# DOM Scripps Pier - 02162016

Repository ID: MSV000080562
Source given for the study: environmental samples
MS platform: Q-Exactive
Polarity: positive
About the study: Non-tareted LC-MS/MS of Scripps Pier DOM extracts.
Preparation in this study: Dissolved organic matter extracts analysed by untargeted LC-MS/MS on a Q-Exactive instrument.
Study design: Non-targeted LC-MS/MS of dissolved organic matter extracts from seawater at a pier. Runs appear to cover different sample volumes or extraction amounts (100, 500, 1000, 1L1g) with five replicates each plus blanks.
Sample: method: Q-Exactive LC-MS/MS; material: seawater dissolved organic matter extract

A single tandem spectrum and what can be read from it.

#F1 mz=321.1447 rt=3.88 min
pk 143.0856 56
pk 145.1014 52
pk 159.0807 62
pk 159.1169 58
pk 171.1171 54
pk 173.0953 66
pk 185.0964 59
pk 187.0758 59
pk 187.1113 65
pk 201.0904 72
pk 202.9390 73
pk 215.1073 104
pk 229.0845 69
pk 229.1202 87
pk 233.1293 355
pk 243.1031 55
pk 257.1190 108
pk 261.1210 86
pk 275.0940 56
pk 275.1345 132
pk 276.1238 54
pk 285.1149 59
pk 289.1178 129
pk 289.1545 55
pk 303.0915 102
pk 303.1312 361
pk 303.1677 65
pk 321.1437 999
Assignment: C16H21N2O5+; most likely C16H20N2O5 as [M+H]+. No structure assigned. This scan alone may not settle the call.
Peak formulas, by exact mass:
  143.0856 C11H11+
  145.1014 C11H13+
  159.0807 C11H11O+
  159.1169 C12H15+
  171.1171 C13H15+
  185.0964 C13H13O+
  187.0758 C12H11O2+
  187.1113 C13H15O+
  201.0904 C13H13O2+
  215.1073 C14H15O2+
  233.1293 C13H17N2O2+ (C3H4O3 lost)
  276.1238 C15H18NO4+ (CH3NO lost)
  289.1178 C15H17N2O4+ (CH4O lost)
  321.1437 C16H21N2O5+ (precursor)
Ranked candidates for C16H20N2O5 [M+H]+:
  COCCNC(=O)c1onc(-c2ccc(OC)cc2)c1C(C)O (0.10)
  COCCNC(=O)c1c(-c2ccc(OC)cc2)noc1C(C)O (0.04)
  something else (0.86)
